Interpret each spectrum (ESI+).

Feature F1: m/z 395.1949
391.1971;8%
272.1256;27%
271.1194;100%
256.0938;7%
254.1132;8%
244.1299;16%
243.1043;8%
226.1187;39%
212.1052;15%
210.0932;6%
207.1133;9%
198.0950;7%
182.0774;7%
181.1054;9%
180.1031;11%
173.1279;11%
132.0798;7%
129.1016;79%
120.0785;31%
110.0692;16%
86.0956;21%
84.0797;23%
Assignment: Tentative composition C23H27N2O4+. This scan alone may not settle the call. RT = 211 s

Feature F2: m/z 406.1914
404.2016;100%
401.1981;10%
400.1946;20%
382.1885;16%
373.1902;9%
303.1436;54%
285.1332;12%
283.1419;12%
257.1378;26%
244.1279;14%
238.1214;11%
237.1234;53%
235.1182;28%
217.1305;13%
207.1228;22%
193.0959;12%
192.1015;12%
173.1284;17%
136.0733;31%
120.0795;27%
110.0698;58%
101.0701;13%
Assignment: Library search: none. Formula: undetermined. Low-mass fragments fit 120.0795 C8H10N+, 110.0698 C5H8N3+, 101.0701 C4H9N2O+. Possible markers: 120.0795 (phenylalanine immonium), 110.0698 (histidine immonium). RT = 214 s

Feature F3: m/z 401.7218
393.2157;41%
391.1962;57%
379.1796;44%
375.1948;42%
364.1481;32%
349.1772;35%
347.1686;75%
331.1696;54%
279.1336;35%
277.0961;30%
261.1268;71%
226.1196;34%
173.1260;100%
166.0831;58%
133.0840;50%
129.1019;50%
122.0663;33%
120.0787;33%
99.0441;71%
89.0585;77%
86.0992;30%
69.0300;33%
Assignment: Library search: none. Formula: undetermined. Low-mass fragments fit 129.1019 C6H13N2O+, 99.0441 C5H7O2+, 89.0585 C4H9O2+. Possible markers: 89.0585 (polyethylene glycol unit). RT = 216 s

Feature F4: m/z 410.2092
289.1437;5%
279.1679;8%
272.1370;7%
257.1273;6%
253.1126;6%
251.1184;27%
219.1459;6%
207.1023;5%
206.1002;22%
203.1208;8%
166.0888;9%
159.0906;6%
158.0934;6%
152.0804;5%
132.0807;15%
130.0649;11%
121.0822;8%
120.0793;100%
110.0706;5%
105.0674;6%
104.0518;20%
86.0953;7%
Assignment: Tentatively Met-Phe-Leu, CSCCC(N)C(=O)NC(Cc1ccccc1)C(=O)NC(CC(C)C)C(=O)O or a related isomer (C20H31N3O4S, [M+H]+). RT = 219 s.
Candidates for C20H31N3O4S [M+H]+, with the chance of each: Met-Phe-Leu, CSCCC(N)C(=O)NC(Cc1ccccc1)C(=O)NC(CC(C)C)C(=O)O (52%); Met-Phe-Ile, CCC(C)C(NC(=O)C(Cc1ccccc1)NC(=O)C(N)CCSC)C(=O)O (6%); not listed (42%)

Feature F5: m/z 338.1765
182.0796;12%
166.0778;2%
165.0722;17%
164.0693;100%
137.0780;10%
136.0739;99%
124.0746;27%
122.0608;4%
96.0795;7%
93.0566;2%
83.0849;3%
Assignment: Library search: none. Tentative formulas, best first: C18H28NO3S+ (72% of fragment height). The first would be C18H27NO3S as [M+H]+. Low-mass fragments fit 96.0795 C6H10N+. RT = 220 s

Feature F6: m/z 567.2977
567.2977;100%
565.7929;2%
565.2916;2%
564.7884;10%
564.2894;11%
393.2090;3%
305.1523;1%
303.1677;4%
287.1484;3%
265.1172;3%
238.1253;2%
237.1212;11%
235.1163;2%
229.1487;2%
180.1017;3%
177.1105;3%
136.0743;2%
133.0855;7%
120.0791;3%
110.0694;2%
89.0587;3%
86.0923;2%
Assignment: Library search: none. Formula: undetermined. Low-mass fragments fit 133.0855 C6H13O3+, 120.0791 C8H10N+, 89.0587 C4H9O2+. Possible markers: 133.0855 (polyethylene glycol unit), 120.0791 (phenylalanine immonium), 89.0587 (polyethylene glycol unit). RT = 225 s

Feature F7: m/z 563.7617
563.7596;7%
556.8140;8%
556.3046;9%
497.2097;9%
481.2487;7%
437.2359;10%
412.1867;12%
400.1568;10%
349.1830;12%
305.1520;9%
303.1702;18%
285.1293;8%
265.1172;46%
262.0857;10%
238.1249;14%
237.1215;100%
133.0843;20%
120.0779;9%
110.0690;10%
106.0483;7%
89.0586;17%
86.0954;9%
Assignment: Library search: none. Formula: undetermined. Low-mass fragments fit 106.0483 C3H8NO3+, 89.0586 C4H9O2+, 86.0954 C5H12N+. Possible markers: 89.0586 (polyethylene glycol unit). RT = 226 s

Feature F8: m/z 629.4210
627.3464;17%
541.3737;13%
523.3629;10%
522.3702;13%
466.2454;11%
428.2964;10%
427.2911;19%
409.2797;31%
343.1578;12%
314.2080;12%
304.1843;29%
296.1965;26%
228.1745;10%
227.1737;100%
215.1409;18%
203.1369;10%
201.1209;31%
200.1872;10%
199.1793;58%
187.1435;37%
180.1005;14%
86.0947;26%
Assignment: Ion C30H57N6O8+, likely [M+H]+ of C30H56N6O8; structure open. This scan alone may not settle the call. RT = 226 s

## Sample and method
Source: Homo sapiens
Mass spectrometer: maXis
Preparation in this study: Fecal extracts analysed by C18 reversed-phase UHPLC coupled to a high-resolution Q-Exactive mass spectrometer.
Material: feces
Clinical group: ulcerative colitis
Study: IBD Severity Part 2 Human Samples
MassIVE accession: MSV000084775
